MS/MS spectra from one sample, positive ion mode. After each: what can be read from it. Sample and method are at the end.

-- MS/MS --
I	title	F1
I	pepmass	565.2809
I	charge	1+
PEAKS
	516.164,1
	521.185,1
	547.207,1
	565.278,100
The ion is C24H46NaO13+. Another ion of the same compound would help confirm this. RT = 5.8 min

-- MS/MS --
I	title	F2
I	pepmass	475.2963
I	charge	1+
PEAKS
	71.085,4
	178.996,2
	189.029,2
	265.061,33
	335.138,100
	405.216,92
Ion formula probably C28H44O4P+. Likely class: Organic phosphoric acids and derivatives. RT = 12.3 min.
Peak formulas, by exact mass: 71.085 = C5H11+ | 265.061 = C13H14O4P+ | 335.138 = C18H24O4P+ | 405.216 = C23H34O4P+ loss of C5H10

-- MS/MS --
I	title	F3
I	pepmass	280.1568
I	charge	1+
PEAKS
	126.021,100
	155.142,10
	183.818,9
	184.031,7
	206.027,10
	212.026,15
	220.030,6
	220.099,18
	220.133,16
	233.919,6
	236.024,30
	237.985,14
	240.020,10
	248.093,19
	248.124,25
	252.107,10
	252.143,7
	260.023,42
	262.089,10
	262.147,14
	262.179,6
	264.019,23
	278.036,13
[M+H]+ of C12H25NO4S; best candidate, uncertain: Tau-C10:0, CCCCCCCCCC(=O)NCCS(=O)(=O)O. RT = 6.6 min

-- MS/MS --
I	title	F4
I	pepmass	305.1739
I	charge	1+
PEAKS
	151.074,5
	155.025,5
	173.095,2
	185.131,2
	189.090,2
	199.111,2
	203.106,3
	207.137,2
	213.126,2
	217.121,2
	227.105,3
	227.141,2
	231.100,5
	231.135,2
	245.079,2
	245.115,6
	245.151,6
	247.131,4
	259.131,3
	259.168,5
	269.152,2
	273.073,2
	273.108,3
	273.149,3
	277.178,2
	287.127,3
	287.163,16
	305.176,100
Neutral losses: H2O to 287.163, CH2O2 to 259.168, C2H6O to 259.131, C2H4O2 to 245.151. Small ions: 151.074 C9H11O2+. No formula scored well. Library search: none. RT = 6.5 min

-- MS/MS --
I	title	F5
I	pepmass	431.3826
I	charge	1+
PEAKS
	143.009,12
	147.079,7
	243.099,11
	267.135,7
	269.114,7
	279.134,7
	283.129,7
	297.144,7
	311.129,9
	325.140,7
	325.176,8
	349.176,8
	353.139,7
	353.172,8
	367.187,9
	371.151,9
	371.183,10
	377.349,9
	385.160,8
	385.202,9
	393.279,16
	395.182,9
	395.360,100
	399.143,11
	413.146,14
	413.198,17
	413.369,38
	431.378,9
Ion formula probably C24H51N2O4+. RT = 5.9 min

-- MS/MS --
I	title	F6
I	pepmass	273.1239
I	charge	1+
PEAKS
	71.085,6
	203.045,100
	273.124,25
Ion formula probably C15H22KO2+. Another ion of the same compound would help confirm this. RT = 9.2 min.
Peak formulas, by exact mass: 71.085 = C5H11+ | 203.045 = C10H12KO2+ loss of C5H10 | 273.124 = C15H22KO2+ (precursor)

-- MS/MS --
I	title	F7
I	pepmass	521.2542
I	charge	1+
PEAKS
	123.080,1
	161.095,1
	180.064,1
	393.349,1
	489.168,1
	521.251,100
The ion is C22H42NaO12+. Another ion of the same compound would help confirm this. RT = 5.7 min

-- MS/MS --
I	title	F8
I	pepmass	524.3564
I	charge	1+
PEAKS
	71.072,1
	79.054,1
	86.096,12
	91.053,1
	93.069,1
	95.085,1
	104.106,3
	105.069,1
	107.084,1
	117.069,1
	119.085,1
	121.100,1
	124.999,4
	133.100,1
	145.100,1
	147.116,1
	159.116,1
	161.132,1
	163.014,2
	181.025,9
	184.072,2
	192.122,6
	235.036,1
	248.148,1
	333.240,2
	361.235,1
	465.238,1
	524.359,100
Small ions: 161.132 C12H17+, 159.116 C12H15+, 133.100 C10H13+, 121.100 C9H13+, 119.085 C9H11+, 117.069 C9H9+, 107.084 C8H11+, 105.069 C8H9+, 104.106 C5H14NO+, 95.085 C7H11+, 93.069 C7H9+, 91.053 C7H7+, 86.096 C5H12N+. No formula scored well. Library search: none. RT = 8.7 min

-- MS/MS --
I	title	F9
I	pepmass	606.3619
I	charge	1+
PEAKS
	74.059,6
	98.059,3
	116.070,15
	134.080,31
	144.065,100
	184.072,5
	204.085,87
Small ions: 144.065 C6H10NO3+, 134.080 C5H12NO3+, 116.070 C5H10NO2+, 74.059 C3H8NO+. Formula candidates: C33H52NO9+ (96% of fragment height). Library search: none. RT = 9.0 min

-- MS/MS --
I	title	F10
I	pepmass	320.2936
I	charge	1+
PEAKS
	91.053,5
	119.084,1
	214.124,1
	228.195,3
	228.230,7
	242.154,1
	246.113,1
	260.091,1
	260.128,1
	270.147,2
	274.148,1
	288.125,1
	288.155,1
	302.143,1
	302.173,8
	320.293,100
The ion is C21H38NO+. RT = 6.5 min

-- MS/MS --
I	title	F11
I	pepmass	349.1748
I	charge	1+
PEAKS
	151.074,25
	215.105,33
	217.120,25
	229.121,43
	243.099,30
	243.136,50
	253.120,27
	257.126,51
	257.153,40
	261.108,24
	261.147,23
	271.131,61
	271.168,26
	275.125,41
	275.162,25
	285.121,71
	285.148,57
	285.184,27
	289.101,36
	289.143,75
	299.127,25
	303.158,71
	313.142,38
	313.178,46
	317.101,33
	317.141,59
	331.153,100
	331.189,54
No formula scored well. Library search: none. RT = 6.1 min

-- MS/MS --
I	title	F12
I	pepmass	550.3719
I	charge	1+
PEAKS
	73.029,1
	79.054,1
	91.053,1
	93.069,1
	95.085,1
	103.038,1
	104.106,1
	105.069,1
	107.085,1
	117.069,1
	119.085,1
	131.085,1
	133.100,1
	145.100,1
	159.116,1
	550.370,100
Ion formula probably C31H52NO7+. RT = 8.9 min.
Peak formulas, by exact mass: 73.029 = C3H5O2+ | 79.054 = C6H7+ | 91.053 = C7H7+ | 93.069 = C7H9+ | 95.085 = C7H11+ | 103.038 = C4H7O3+ | 104.106 = C5H14NO+ | 105.069 = C8H9+ | 107.085 = C8H11+ | 117.069 = C9H9+ | 119.085 = C9H11+ | 131.085 = C10H11+ | 133.100 = C10H13+ | 145.100 = C11H13+ | 159.116 = C12H15+ | 550.370 = C31H52NO7+ (precursor)

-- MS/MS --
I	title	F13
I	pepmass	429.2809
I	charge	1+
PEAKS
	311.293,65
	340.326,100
The ion is C21H42NaO7+. Another ion of the same compound would help confirm this. RT = 10.0 min

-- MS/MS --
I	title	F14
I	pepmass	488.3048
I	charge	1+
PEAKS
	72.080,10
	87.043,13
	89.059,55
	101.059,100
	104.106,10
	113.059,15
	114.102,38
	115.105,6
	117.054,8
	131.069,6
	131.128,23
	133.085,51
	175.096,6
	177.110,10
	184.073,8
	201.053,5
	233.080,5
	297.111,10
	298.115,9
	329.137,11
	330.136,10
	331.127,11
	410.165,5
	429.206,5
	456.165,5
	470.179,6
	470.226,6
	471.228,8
C21H46NO11+; most likely C21H42O11 as [M+NH4]+. No structure assigned. RT = 4.8 min.
Peak formulas, by exact mass: 87.043 = C4H7O2+ | 89.059 = C4H9O2+ | 101.059 = C5H9O2+ | 113.059 = C6H9O2+ | 117.054 = C5H9O3+ | 131.069 = C6H11O3+ | 133.085 = C6H13O3+ | 175.096 = C8H15O4+ | 177.110 = C8H17O4+ | 201.053 = C12H9O3+ | 233.080 = C13H13O4+ | 330.136 = C11H24NO10+

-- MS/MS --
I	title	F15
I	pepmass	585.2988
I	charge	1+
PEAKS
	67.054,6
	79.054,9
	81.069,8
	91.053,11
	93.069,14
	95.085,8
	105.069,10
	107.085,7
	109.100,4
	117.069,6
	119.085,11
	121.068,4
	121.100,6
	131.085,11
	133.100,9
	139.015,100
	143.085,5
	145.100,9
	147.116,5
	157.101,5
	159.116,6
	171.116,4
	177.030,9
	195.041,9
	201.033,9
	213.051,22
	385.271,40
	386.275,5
Small ions: 159.116 C12H15+, 147.116 C11H15+, 145.100 C11H13+, 143.085 C11H11+, 133.100 C10H13+, 131.085 C10H11+, 121.100 C9H13+, 119.085 C9H11+, 117.069 C9H9+, 107.085 C8H11+, 105.069 C8H9+, 95.085 C7H11+, 93.069 C7H9+, 91.053 C7H7+, 81.069 C6H9+, 79.054 C6H7+, 67.054 C5H7+. No formula scored well. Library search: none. RT = 9.1 min

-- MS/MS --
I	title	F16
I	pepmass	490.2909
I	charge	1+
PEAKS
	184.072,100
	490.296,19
Probably LPC 16:3, C24H44NO7P, as [M+H]+. RT = 7.9 min.
Peak formulas, by exact mass: 184.072 = C5H15NO4P+

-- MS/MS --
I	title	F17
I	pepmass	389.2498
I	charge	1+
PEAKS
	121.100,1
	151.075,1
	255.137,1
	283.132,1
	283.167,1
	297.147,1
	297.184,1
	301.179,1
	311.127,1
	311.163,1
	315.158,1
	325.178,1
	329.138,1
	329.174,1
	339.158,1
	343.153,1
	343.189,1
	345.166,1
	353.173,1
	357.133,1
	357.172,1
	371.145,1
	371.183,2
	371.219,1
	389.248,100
The ion is C18H38NaO7+. Another ion of the same compound would help confirm this. RT = 6.8 min

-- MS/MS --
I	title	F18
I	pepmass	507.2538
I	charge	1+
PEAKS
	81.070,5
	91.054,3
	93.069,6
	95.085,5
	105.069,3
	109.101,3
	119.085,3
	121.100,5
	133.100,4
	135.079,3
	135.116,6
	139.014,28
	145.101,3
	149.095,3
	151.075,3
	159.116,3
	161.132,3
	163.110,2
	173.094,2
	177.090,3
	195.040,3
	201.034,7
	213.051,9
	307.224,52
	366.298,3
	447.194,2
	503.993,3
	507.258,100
Small ions: 149.095 C10H13O+, 145.101 C11H13+, 135.116 C10H15+, 133.100 C10H13+, 121.100 C9H13+, 119.085 C9H11+, 95.085 C7H11+, 81.070 C6H9+. No formula scored well. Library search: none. RT = 8.1 min

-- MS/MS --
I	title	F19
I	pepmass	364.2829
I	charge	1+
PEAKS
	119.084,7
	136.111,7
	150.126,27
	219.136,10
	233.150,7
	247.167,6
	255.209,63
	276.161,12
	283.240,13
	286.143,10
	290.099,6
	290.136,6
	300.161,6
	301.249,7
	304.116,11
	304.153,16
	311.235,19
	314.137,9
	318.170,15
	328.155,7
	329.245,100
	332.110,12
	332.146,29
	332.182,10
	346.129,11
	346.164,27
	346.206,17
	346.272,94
The ion is C22H38NO3+. This scan alone may not settle the call. RT = 6.0 min.
Peak formulas, by exact mass: 119.084 = C9H11+ | 136.111 = C9H14N+ | 150.126 = C10H16N+ | 219.136 = C14H19O2+ | 247.167 = C16H23O2+ | 255.209 = C19H27+ | 283.240 = C21H31+ loss of CH7NO3 | 311.235 = C22H31O+ loss of 2 H2O + NH3 | 329.245 = C22H33O2+ loss of H2O + NH3 | 346.272 = C22H36NO2+ loss of H2O

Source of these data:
Source given for the study: environmental samples
Instrument: LTQ Orbitrap Elite
Material: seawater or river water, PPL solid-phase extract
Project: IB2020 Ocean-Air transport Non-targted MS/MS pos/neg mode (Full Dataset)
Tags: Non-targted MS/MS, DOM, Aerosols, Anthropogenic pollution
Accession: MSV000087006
